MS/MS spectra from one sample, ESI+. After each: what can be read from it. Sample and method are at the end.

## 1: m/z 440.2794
picco 70.0654 int. 433 (C4H8N+)
picco 81.0699 int. 104 (C6H9+)
picco 86.0965 int. 644 (C5H12N+)
picco 95.0855 int. 107 (C7H11+)
picco 109.1012 int. 89 (C8H13+)
picco 116.0706 int. 980 (C5H10NO2+)
picco 165.0910 int. 166 (C10H13O2+)
picco 231.0838 int. 236
picco 422.2687 int. 234 (C27H36NO3+ (loss of H2O))
picco 440.2783 int. 1000 (C27H38NO4+ precursor)
Result: Tentative composition C27H38NO4+. This scan alone may not settle the call. Elutes at 5.1 min.

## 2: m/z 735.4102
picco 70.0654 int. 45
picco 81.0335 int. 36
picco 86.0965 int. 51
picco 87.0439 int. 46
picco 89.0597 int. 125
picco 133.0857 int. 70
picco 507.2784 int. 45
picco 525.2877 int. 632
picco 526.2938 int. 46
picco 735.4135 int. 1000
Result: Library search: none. No formula scored well. By mass alone: 89.0597 C4H9O2+, 87.0439 C4H7O2+, 86.0965 C5H12N+, 81.0335 C5H5O+, 70.0654 C4H8N+. Often a marker: 89.0597 (polyethylene glycol unit); isomers are possible. Elutes at 5.2 min.

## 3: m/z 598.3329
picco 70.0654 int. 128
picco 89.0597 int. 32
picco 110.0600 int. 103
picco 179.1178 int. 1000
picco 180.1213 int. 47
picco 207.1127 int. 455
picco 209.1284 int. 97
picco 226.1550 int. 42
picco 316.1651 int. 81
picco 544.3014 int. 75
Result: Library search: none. Candidate ion formulas, none certain: C29H48N3O10+, score 0.24. By mass alone: 110.0600 C6H8NO+, 70.0654 C4H8N+. Elutes at 4.4 min.

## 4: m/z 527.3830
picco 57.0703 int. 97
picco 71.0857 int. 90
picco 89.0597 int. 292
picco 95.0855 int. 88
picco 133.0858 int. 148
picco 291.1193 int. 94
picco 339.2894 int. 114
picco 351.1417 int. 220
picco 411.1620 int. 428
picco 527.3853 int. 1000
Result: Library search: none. No formula scored well. By mass alone: 95.0855 C7H11+, 89.0597 C4H9O2+, 71.0857 C5H11+, 57.0703 C4H9+. Often a marker: 89.0597 (polyethylene glycol unit); isomers are possible. Elutes at 5.9 min.

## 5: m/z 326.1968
picco 70.0653 int. 480 (C4H8N+)
picco 81.0699 int. 70 (C6H9+)
picco 116.0705 int. 1000 (C5H10NO2+)
picco 165.1273 int. 115 (C11H17O+ (loss of C6H11NO4))
picco 171.0108 int. 72
picco 185.0264 int. 66
picco 193.1221 int. 194 (C12H17O2+ (loss of C5H11NO3))
picco 280.1898 int. 76 (C16H26NO3+ (loss of CH2O2))
picco 308.1845 int. 214 (C17H26NO4+ (loss of H2O))
picco 326.1946 int. 186 (C17H28NO5+ precursor)
Result: C17H28NO5+; most likely C17H27NO5 as [M+H]+. No structure assigned. Likely class: Carboxylic acids and derivatives. Elutes at 4.5 min.

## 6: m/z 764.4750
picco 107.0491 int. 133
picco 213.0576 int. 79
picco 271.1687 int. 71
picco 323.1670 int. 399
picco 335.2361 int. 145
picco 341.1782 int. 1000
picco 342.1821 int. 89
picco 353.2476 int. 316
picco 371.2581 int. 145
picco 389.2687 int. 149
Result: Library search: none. No formula scored well. By mass alone: 107.0491 C7H7O+. Elutes at 4.6 min.

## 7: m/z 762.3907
picco 69.0337 int. 270 (C4H5O+)
picco 85.0284 int. 520 (C4H5O2+)
picco 97.0283 int. 473 (C5H5O2+)
picco 127.0388 int. 1000 (C6H7O3+)
picco 133.1010 int. 245
picco 145.0494 int. 295 (C6H9O4+)
picco 147.1167 int. 796 (C11H15+)
picco 165.1273 int. 204 (C11H17O+)
picco 193.1221 int. 759 (C12H17O2+)
picco 211.1327 int. 388 (C12H19O3+)
Result: C36H60NO16+; most likely C36H56O16 as [M+NH4]+. No structure assigned. Elutes at 5.5 min.

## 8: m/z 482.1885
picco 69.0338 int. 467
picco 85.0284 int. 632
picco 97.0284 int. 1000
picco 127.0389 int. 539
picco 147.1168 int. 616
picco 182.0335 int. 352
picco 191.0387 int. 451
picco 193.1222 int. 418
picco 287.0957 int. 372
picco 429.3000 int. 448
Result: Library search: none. No formula scored well. By mass alone: 147.1168 C11H15+, 127.0389 C6H7O3+, 97.0284 C5H5O2+, 85.0284 C4H5O2+, 69.0338 C4H5O+. Elutes at 5.2 min.

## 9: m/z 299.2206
picco 67.0545 int. 227 (C5H7+)
picco 81.0700 int. 316 (C6H9+)
picco 83.0856 int. 323 (C6H11+)
picco 89.0597 int. 409
picco 95.0855 int. 1000 (C7H11+)
picco 109.1012 int. 694 (C8H13+ (loss of C9H18O4))
picco 123.1168 int. 154 (C9H15+ (loss of C8H16O4))
picco 133.0859 int. 240
picco 165.1637 int. 197 (C12H21+ (loss of C5H10O4))
picco 183.1743 int. 162 (C12H23O+ (loss of C5H8O3))
Result: C17H31O4+; most likely C17H30O4 as [M+H]+. No structure assigned. Elutes at 5.7 min.

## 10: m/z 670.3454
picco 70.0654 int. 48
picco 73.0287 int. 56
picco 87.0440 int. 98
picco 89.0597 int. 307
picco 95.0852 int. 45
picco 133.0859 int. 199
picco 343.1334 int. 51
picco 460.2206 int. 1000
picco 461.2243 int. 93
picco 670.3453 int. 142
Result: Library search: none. No formula scored well. By mass alone: 89.0597 C4H9O2+, 87.0440 C4H7O2+, 73.0287 C3H5O2+. Often a marker: 89.0597 (polyethylene glycol unit); isomers are possible. Elutes at 5.2 min.

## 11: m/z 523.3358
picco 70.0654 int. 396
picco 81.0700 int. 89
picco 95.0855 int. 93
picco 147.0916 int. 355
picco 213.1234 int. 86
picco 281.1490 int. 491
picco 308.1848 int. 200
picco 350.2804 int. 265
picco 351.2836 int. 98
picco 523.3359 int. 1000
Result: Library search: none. Candidate ion formulas, none certain: C28H47N2O7+, score 0.09. By mass alone: 147.0916 C9H11N2+, 95.0855 C7H11+, 81.0700 C6H9+, 70.0654 C4H8N+. Often a marker: 70.0654 (proline immonium); isomers are possible. Elutes at 5.0 min.

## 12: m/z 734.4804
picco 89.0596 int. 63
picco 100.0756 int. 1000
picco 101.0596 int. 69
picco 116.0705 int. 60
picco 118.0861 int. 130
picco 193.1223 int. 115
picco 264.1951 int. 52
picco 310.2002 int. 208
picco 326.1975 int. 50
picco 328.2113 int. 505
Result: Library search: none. No formula scored well. By mass alone: 118.0861 C5H12NO2+, 116.0705 C5H10NO2+, 101.0596 C5H9O2+, 100.0756 C5H10NO+, 89.0596 C4H9O2+. Elutes at 4.6 min.

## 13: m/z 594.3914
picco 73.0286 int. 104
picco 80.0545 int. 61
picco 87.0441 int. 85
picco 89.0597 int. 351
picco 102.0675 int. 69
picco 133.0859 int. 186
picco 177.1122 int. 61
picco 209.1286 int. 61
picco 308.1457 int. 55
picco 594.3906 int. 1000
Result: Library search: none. No formula scored well. By mass alone: 89.0597 C4H9O2+, 87.0441 C4H7O2+, 73.0286 C3H5O2+. Often a marker: 89.0597 (polyethylene glycol unit); isomers are possible. Elutes at 4.3 min.

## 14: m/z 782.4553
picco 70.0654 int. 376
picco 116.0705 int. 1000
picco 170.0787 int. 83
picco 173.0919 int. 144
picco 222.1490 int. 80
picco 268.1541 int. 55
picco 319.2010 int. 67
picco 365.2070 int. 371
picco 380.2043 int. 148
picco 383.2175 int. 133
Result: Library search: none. No formula scored well. By mass alone: 173.0919 C7H13N2O3+, 116.0705 C5H10NO2+, 70.0654 C4H8N+. Often a marker: 70.0654 (proline immonium); isomers are possible. Elutes at 4.5 min.

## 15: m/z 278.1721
picco 57.0703 int. 131 (C4H9+)
picco 67.0545 int. 58 (C5H7+)
picco 81.0699 int. 83 (C6H9+ (loss of C8H16NNaO3))
picco 93.0699 int. 69 (C7H9+ (loss of C7H16NNaO3))
picco 95.0854 int. 84 (C7H11+ (loss of C7H14NNaO3))
picco 109.1010 int. 58 (C8H13+ (loss of C6H12NNaO3))
picco 171.1379 int. 1000 (C10H19O2+ (loss of C4H6NNaO))
picco 172.1412 int. 182
picco 233.1149 int. 76 (C12H18NaO3+ (loss of C2H7N))
picco 278.1728 int. 131 (C14H25NNaO3+ precursor)
Result: Tentative composition C14H25NNaO3+. This ion alone may not settle the call. Elutes at 5.0 min.

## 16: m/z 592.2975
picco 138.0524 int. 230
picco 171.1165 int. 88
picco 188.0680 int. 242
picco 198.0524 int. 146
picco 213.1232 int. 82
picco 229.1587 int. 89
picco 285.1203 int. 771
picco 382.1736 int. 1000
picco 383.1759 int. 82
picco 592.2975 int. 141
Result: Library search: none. No formula scored well. By mass alone: 171.1165 C13H15+. Elutes at 5.4 min.

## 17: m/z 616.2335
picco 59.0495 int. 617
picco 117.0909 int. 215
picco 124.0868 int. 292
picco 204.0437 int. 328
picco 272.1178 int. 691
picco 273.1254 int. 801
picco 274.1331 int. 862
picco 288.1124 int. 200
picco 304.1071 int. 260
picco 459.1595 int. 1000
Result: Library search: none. No formula scored well. By mass alone: 124.0868 C6H10N3+, 117.0909 C6H13O2+, 59.0495 C3H7O+. Elutes at 5.1 min.

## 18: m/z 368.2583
picco 70.0654 int. 33 (C4H8N+)
picco 81.0699 int. 24 (C6H9+)
picco 95.0854 int. 37 (C7H11+)
picco 173.0959 int. 38 (C12H13O+ (loss of C12H21NO))
picco 233.1532 int. 26 (C15H21O2+ (loss of C9H13N))
picco 280.1689 int. 102 (C19H22NO+ (loss of C5H12O))
picco 294.1842 int. 28 (C20H24NO+ (loss of C4H10O))
picco 298.1793 int. 183 (C19H24NO2+ (loss of C5H10))
picco 312.1953 int. 31 (C20H26NO2+ (loss of C4H8))
picco 368.2581 int. 1000 (C24H34NO2+ precursor)
Result: Tentative composition C24H34NO2+. Elutes at 5.0 min.

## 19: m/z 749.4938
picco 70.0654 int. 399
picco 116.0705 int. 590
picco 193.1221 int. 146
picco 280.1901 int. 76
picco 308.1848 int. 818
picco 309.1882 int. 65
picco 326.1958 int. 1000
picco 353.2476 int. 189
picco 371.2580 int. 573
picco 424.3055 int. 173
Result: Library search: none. Candidate ion formulas, none certain: C41H69N2O10+, score 0.27. By mass alone: 116.0705 C5H10NO2+, 70.0654 C4H8N+. Often a marker: 70.0654 (proline immonium); isomers are possible. Elutes at 4.9 min.

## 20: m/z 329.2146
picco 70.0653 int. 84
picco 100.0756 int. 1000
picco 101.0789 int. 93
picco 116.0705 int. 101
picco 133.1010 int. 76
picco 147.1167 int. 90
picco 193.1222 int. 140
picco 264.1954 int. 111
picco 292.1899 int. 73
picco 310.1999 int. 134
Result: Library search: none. No formula scored well. By mass alone: 116.0705 C5H10NO2+, 100.0756 C5H10NO+, 70.0653 C4H8N+. Elutes at 4.7 min.

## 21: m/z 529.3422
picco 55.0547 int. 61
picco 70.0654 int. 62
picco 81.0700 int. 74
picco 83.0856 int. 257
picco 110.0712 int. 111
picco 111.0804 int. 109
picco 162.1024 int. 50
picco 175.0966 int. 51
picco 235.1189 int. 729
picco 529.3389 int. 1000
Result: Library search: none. No formula scored well. By mass alone: 162.1024 C9H12N3+, 111.0804 C7H11O+, 110.0712 C5H8N3+, 83.0856 C6H11+, 81.0700 C6H9+, 70.0654 C4H8N+, 55.0547 C4H7+. Often a marker: 110.0712 (histidine immonium); isomers are possible. Elutes at 4.7 min.

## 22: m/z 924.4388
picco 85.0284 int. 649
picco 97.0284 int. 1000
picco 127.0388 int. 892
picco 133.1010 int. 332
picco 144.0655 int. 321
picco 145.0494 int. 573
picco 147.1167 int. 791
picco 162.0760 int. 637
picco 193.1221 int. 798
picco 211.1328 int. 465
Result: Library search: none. No formula scored well. By mass alone: 162.0760 C6H12NO4+, 147.1167 C11H15+, 145.0494 C6H9O4+, 144.0655 C6H10NO3+, 127.0388 C6H7O3+, 97.0284 C5H5O2+, 85.0284 C4H5O2+. Elutes at 5.6 min.

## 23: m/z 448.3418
picco 84.0444 int. 15 (C4H6NO+)
picco 126.0549 int. 51 (C6H8NO2+)
picco 138.0549 int. 165 (C7H8NO2+)
picco 144.0655 int. 29 (C6H10NO3+)
picco 168.0654 int. 37 (C8H10NO3+)
picco 186.0761 int. 38 (C8H12NO4+)
picco 360.2534 int. 47 (C22H34NO3+ (loss of C5H12O))
picco 378.2640 int. 28 (C22H36NO4+ (loss of C5H10))
picco 426.1396 int. 25
picco 448.3419 int. 1000 (C27H46NO4+ precursor)
Result: Tentative composition C27H46NO4+. Elutes at 5.4 min.

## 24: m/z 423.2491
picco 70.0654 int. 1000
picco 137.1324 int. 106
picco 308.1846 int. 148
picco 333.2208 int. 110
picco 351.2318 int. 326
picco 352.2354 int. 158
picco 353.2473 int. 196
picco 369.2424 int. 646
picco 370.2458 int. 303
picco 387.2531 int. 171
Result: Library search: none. No formula scored well. By mass alone: 137.1324 C10H17+, 70.0654 C4H8N+. Often a marker: 70.0654 (proline immonium); isomers are possible. Elutes at 4.5 min.

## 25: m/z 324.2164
picco 69.0701 int. 343 (C5H9+)
picco 81.0700 int. 297 (C6H9+)
picco 86.0964 int. 1000 (C5H12N+)
picco 133.1010 int. 311
picco 147.1167 int. 224 (C11H15+ (loss of C7H15NO4))
picco 154.0862 int. 266 (C8H12NO2+ (loss of C10H18O2))
picco 193.1222 int. 512 (C12H17O2+ (loss of C6H13NO2))
picco 210.1487 int. 396 (C12H20NO2+ (loss of C6H10O2))
picco 263.1614 int. 379
picco 278.2109 int. 672 (C17H28NO2+ (loss of CH2O2))
Result: Tentatively JA-L-Ile, CCC=CCC1C(=O)CCC1CC(=O)NC(C(=O)O)C(C)CC or a related isomer (C18H29NO4, [M+H]+). Likely class: Carboxylic acids and derivatives. Elutes at 5.4 min.
Chance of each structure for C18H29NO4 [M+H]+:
JA-L-Ile, CCC=CCC1C(=O)CCC1CC(=O)NC(C(=O)O)C(C)CC (0.32)
CCC=CCC1C(=O)CCC1CC(=O)NC(CC(C)C)C(=O)O (0.05)
none of these (0.63)

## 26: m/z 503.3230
picco 70.0654 int. 89 (C4H8N+)
picco 83.0856 int. 102 (C6H11+)
picco 89.0597 int. 94
picco 110.0712 int. 130 (C5H8N3+)
picco 133.0858 int. 47
picco 162.1020 int. 43 (C9H12N3+)
picco 166.0610 int. 49 (C7H8N3O2+)
picco 235.1188 int. 729 (C11H15N4O2+)
picco 485.3127 int. 47 (C27H41N4O4+ (loss of H2O))
picco 503.3228 int. 1000 (C27H43N4O5+ precursor)
Result: Tentative composition C27H43N4O5+. This spectrum alone may not be enough to confirm it. Elutes at 4.4 min.

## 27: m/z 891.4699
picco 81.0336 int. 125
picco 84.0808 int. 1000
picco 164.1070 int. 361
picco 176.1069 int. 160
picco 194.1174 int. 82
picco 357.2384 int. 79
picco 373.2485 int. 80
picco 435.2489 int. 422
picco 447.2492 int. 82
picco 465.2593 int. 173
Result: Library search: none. No formula scored well. By mass alone: 164.1070 C10H14NO+, 84.0808 C5H10N+, 81.0336 C5H5O+. Often a marker: 84.0808 (lysine or pipecolate immonium); isomers are possible. Elutes at 5.2 min.

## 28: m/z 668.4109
picco 70.0654 int. 264 (C4H8N+)
picco 116.0705 int. 441 (C5H10NO2+)
picco 133.1011 int. 70
picco 147.1167 int. 61 (C11H15+)
picco 193.1222 int. 237 (C12H17O2+)
picco 280.1902 int. 44 (C16H26NO3+)
picco 308.1849 int. 1000 (C17H26NO4+)
picco 309.1880 int. 77
picco 326.1958 int. 698 (C17H28NO5+)
picco 327.1989 int. 58
Result: Tentative composition C34H58N3O10+. This ion alone may not settle the call. Elutes at 4.8 min.

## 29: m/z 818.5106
picco 87.0441 int. 157 (C4H7O2+)
picco 89.0597 int. 1000 (C4H9O2+)
picco 133.0859 int. 558
picco 133.1006 int. 80
picco 147.1167 int. 83 (C11H15+)
picco 177.1120 int. 130 (C8H17O4+)
picco 193.1224 int. 129 (C12H17O2+)
picco 209.1536 int. 91 (C13H21O2+)
picco 237.1484 int. 278 (C14H21O3+)
picco 255.1590 int. 332 (C14H23O4+)
Result: Tentative composition C38H76NO17+. This ion alone may not settle the call. Elutes at 5.2 min.

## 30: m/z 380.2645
picco 81.0699 int. 406 (C6H9+)
picco 87.0440 int. 131 (C4H7O2+)
picco 95.0854 int. 446 (C7H11+)
picco 103.0389 int. 202 (C4H7O3+)
picco 137.1324 int. 1000 (C10H17+)
picco 155.1429 int. 674 (C10H19O+)
picco 163.0964 int. 233 (C7H15O4+)
picco 170.0787 int. 273
picco 191.0912 int. 78 (C8H15O5+ (loss of C10H23NO2))
picco 209.1019 int. 176 (C8H17O6+ (loss of C10H21NO))
Result: Tentative composition C18H38NO7+. This ion alone may not settle the call. Elutes at 4.5 min.

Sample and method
Source: Homo sapiens
MS platform: Q Exactive
Study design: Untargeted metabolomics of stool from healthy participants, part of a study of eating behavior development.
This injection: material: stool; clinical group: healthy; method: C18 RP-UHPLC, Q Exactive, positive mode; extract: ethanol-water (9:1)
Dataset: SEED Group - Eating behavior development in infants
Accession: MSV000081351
